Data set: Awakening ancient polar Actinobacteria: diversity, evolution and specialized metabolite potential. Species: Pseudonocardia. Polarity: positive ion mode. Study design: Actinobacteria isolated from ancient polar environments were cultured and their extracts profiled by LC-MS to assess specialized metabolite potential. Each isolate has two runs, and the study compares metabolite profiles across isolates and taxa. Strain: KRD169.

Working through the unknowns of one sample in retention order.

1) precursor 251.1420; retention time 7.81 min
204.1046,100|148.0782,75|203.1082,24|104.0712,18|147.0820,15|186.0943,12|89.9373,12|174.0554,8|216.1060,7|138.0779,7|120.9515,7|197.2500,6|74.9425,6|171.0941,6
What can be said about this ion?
By mass alone: 104.0712 C4H10NO2+. Formula: undetermined. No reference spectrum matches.

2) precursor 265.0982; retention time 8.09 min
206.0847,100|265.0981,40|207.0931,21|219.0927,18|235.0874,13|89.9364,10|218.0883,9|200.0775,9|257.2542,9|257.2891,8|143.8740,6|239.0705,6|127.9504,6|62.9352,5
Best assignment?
Likely formula C16H12N2O2 ([M+H]+, ion C16H13N2O2+). A better scan would help confirm this. Confidence 0.84.
Fragment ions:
265.0981 = C16H13N2O2+ precursor
235.0874 = C15H11N2O+
219.0927 = C15H11N2+
206.0847 = C14H10N2+•

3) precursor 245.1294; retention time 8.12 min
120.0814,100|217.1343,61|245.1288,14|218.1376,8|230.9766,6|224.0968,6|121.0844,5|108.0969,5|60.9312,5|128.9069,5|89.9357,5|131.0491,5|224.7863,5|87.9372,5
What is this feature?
Ion formula C14H17N2O2+; adduct and structure open. A better scan would help confirm this. Confidence 0.97.
Fragment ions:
245.1288 = C14H17N2O2+ precursor
217.1343 = C13H17N2O+
131.0491 = C9H7O+
120.0814 = C8H10N+

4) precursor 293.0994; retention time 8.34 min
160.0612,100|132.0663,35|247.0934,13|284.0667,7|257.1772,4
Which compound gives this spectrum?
Tentative composition C10H17N2O8+. The call may need more than this one scan. Confidence 0.61.
Possible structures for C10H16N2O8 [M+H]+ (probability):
EDTA, O=C(O)CN(CCN(CC(=O)O)CC(=O)O)CC(=O)O: 0.42
none of these: 0.58
Fragment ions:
247.0934 = C9H15N2O6+
160.0612 = C6H10NO4+
132.0663 = C5H10NO3+

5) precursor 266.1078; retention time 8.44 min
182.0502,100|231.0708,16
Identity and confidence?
Likely CSc1nc(NCC=C(C)CO)c2[nH]cnc2n1 (C11H15N5OS, [M+H]+). Class: Imidazopyrimidines. Confidence 0.77.
Possible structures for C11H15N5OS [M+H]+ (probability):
CSc1nc(NCC=C(C)CO)c2[nH]cnc2n1: 0.77
none of these: 0.23
Fragment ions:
231.0708 = C11H11N4S+
182.0502 = C6H8N5S+

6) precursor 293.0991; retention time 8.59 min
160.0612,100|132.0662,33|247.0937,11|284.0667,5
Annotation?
Tentative composition C10H17N2O8+. The call may need more than this one scan. Confidence 0.64.
Possible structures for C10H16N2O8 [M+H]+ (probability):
EDTA, O=C(O)CN(CCN(CC(=O)O)CC(=O)O)CC(=O)O: 0.42
none of these: 0.58
Fragment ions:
247.0937 = C9H15N2O6+
160.0612 = C6H10NO4+
132.0662 = C5H10NO3+

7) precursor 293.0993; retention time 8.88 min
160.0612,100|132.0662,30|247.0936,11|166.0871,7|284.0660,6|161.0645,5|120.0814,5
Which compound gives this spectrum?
[M+H]+ of C10H16N2O8; probably EDTA, O=C(O)CN(CCN(CC(=O)O)CC(=O)O)CC(=O)O or a near isomer. Class: Carboxylic acids and derivatives. Confidence 0.83.
Possible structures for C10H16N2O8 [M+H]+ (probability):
EDTA, O=C(O)CN(CCN(CC(=O)O)CC(=O)O)CC(=O)O: 0.46
none of these: 0.54
Fragment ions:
247.0936 = C9H15N2O6+
166.0871 = C9H12NO2+
160.0612 = C6H10NO4+
132.0662 = C5H10NO3+
120.0814 = C8H10N+

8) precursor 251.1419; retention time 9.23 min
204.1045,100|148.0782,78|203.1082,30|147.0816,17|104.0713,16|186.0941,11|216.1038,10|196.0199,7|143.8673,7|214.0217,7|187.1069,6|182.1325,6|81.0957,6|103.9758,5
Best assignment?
Losses from the precursor: H2O + NH3 to 216.1038. By mass alone: 104.0713 C4H10NO2+. Formula: undetermined. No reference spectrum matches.

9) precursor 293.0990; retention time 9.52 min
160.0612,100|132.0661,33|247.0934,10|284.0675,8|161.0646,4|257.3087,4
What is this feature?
Tentative composition C10H17N2O8+. The call may need more than this one scan. Confidence 0.67.
Possible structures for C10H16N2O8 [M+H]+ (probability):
EDTA, O=C(O)CN(CCN(CC(=O)O)CC(=O)O)CC(=O)O: 0.48
none of these: 0.52
Fragment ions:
247.0934 = C9H15N2O6+
160.0612 = C6H10NO4+
132.0661 = C5H10NO3+

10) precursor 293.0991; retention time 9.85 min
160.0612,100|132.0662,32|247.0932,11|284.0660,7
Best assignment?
Tentative composition C10H17N2O8+. The call may need more than this one scan. Confidence 0.68.
Possible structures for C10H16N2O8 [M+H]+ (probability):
EDTA, O=C(O)CN(CCN(CC(=O)O)CC(=O)O)CC(=O)O: 0.48
none of these: 0.52
Fragment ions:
247.0932 = C9H15N2O6+
160.0612 = C6H10NO4+
132.0662 = C5H10NO3+

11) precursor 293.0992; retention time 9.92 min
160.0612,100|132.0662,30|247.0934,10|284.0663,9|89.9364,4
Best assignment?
Tentative composition C10H17N2O8+. The call may need more than this one scan. Confidence 0.65.
Possible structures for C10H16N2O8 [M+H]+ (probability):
EDTA, O=C(O)CN(CCN(CC(=O)O)CC(=O)O)CC(=O)O: 0.42
none of these: 0.58
Fragment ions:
247.0934 = C9H15N2O6+
160.0612 = C6H10NO4+
132.0662 = C5H10NO3+

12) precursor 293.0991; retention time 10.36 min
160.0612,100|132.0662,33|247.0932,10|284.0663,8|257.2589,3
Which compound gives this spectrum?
Tentative composition C10H17N2O8+. The call may need more than this one scan. Confidence 0.68.
Possible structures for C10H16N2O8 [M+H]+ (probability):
EDTA, O=C(O)CN(CCN(CC(=O)O)CC(=O)O)CC(=O)O: 0.48
none of these: 0.52
Fragment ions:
247.0932 = C9H15N2O6+
160.0612 = C6H10NO4+
132.0662 = C5H10NO3+

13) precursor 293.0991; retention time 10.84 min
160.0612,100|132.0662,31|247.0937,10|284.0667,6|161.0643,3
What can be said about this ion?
Tentative composition C10H17N2O8+. The call may need more than this one scan. Confidence 0.64.
Possible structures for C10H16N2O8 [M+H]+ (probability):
EDTA, O=C(O)CN(CCN(CC(=O)O)CC(=O)O)CC(=O)O: 0.42
none of these: 0.58
Fragment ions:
247.0937 = C9H15N2O6+
160.0612 = C6H10NO4+
132.0662 = C5H10NO3+

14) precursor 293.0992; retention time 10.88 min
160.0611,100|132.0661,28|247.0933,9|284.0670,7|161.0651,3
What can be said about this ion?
Tentative composition C10H17N2O8+. The call may need more than this one scan. Confidence 0.65.
Possible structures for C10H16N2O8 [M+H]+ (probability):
EDTA, O=C(O)CN(CCN(CC(=O)O)CC(=O)O)CC(=O)O: 0.42
none of these: 0.58
Fragment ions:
247.0933 = C9H15N2O6+
160.0611 = C6H10NO4+
132.0661 = C5H10NO3+

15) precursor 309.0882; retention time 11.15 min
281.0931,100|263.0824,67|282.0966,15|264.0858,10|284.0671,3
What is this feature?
Likely Flazin, O=C(O)c1cc2c([nH]c3ccccc32)c(-c2ccc(CO)o2)n1 (C17H12N2O4, [M+H]+). Confidence 0.76.
Possible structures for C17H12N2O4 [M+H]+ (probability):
Flazin, O=C(O)c1cc2c([nH]c3ccccc32)c(-c2ccc(CO)o2)n1: 0.76
none of these: 0.24
Fragment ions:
281.0931 = C16H13N2O3+
263.0824 = C16H11N2O2+

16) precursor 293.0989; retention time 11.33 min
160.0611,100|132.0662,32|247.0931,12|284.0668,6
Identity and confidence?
[M+H]+ of C10H16N2O8; probably EDTA, O=C(O)CN(CCN(CC(=O)O)CC(=O)O)CC(=O)O or a near isomer. Class: Carboxylic acids and derivatives. Confidence 0.84.
Possible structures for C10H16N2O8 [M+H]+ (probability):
EDTA, O=C(O)CN(CCN(CC(=O)O)CC(=O)O)CC(=O)O: 0.47
none of these: 0.53
Fragment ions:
247.0931 = C9H15N2O6+
160.0611 = C6H10NO4+
132.0662 = C5H10NO3+

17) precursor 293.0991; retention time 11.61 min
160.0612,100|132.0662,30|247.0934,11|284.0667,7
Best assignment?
Tentative composition C10H17N2O8+. The call may need more than this one scan. Confidence 0.67.
Possible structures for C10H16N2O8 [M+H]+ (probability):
EDTA, O=C(O)CN(CCN(CC(=O)O)CC(=O)O)CC(=O)O: 0.48
none of these: 0.52
Fragment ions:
247.0934 = C9H15N2O6+
160.0612 = C6H10NO4+
132.0662 = C5H10NO3+

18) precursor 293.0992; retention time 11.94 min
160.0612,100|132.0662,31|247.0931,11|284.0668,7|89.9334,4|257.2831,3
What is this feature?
[M+H]+ of C10H16N2O8; probably EDTA, O=C(O)CN(CCN(CC(=O)O)CC(=O)O)CC(=O)O or a near isomer. Class: Carboxylic acids and derivatives. Confidence 0.84.
Possible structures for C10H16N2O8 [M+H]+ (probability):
EDTA, O=C(O)CN(CCN(CC(=O)O)CC(=O)O)CC(=O)O: 0.46
none of these: 0.54
Fragment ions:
247.0931 = C9H15N2O6+
160.0612 = C6H10NO4+
132.0662 = C5H10NO3+

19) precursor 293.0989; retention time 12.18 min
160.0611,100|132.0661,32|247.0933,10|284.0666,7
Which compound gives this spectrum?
[M+H]+ of C10H16N2O8; probably EDTA, O=C(O)CN(CCN(CC(=O)O)CC(=O)O)CC(=O)O or a near isomer. Class: Carboxylic acids and derivatives. Confidence 0.84.
Possible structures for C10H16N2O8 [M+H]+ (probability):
EDTA, O=C(O)CN(CCN(CC(=O)O)CC(=O)O)CC(=O)O: 0.47
none of these: 0.53
Fragment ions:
247.0933 = C9H15N2O6+
160.0611 = C6H10NO4+
132.0661 = C5H10NO3+

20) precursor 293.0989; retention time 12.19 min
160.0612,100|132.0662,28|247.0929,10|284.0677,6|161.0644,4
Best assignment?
[M+H]+ of C10H16N2O8; best candidate, uncertain: EDTA, O=C(O)CN(CCN(CC(=O)O)CC(=O)O)CC(=O)O. A better scan would help confirm this. Confidence 0.55.
Possible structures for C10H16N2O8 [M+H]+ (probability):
EDTA, O=C(O)CN(CCN(CC(=O)O)CC(=O)O)CC(=O)O: 0.55
O=COCN(CCN(CC(=O)O)CC(=O)O)COC=O: 0.06
EDDS, O=C(O)CC(NCCNC(CC(=O)O)C(=O)O)C(=O)O: 0.04
none of these: 0.35
Fragment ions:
247.0929 = C9H15N2O6+
160.0612 = C6H10NO4+
132.0662 = C5H10NO3+

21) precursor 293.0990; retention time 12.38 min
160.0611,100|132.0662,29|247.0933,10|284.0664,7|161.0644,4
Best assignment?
Tentative composition C10H17N2O8+. The call may need more than this one scan. Confidence 0.66.
Possible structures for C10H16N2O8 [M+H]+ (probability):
EDTA, O=C(O)CN(CCN(CC(=O)O)CC(=O)O)CC(=O)O: 0.48
none of these: 0.52
Fragment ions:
247.0933 = C9H15N2O6+
160.0611 = C6H10NO4+
132.0662 = C5H10NO3+

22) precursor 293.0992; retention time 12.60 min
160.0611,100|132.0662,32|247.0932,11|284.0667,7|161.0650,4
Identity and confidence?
Tentative composition C10H17N2O8+. The call may need more than this one scan. Confidence 0.64.
Possible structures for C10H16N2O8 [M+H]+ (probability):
EDTA, O=C(O)CN(CCN(CC(=O)O)CC(=O)O)CC(=O)O: 0.42
none of these: 0.58
Fragment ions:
247.0932 = C9H15N2O6+
160.0611 = C6H10NO4+
132.0662 = C5H10NO3+

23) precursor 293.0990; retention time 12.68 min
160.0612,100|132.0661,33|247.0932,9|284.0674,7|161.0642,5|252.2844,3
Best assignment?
Tentative composition C10H17N2O8+. The call may need more than this one scan. Confidence 0.67.
Possible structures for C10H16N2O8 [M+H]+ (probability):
EDTA, O=C(O)CN(CCN(CC(=O)O)CC(=O)O)CC(=O)O: 0.48
none of these: 0.52
Fragment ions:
247.0932 = C9H15N2O6+
160.0612 = C6H10NO4+
132.0661 = C5H10NO3+

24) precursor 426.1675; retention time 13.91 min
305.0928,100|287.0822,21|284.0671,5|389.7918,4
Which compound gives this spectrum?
Tentative composition C22H24N3O6+. Confidence 0.63.
Fragment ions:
305.0928 = C18H13N2O3+

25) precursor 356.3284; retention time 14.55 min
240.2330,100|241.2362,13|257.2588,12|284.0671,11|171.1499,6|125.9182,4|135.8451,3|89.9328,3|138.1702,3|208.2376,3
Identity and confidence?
By mass alone: 171.1499 C9H19N2O+. Candidate ion formulas, none certain: C20H42N3O2+, score 0.19. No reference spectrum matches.

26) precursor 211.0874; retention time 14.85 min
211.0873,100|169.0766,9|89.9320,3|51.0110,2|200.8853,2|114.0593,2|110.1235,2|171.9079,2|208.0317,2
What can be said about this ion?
Likely formula C13H10N2O ([M+H]+, ion C13H11N2O+).

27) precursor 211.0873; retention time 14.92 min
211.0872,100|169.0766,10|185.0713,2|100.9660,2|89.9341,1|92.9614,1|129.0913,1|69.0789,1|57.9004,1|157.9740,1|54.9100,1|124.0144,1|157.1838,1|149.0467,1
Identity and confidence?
Likely formula C13H10N2O ([M+H]+, ion C13H11N2O+).

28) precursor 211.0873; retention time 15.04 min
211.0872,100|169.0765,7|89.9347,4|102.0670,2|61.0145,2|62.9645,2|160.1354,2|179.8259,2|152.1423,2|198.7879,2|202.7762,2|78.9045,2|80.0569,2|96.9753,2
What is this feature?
Likely formula C13H10N2O ([M+H]+, ion C13H11N2O+).

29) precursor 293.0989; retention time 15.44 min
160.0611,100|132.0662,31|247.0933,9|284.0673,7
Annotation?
[M+H]+ of C10H16N2O8; probably EDTA, O=C(O)CN(CCN(CC(=O)O)CC(=O)O)CC(=O)O or a near isomer. Confidence 0.85.
Possible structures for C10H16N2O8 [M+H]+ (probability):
EDTA, O=C(O)CN(CCN(CC(=O)O)CC(=O)O)CC(=O)O: 0.47
none of these: 0.53
Fragment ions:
247.0933 = C9H15N2O6+
160.0611 = C6H10NO4+
132.0662 = C5H10NO3+
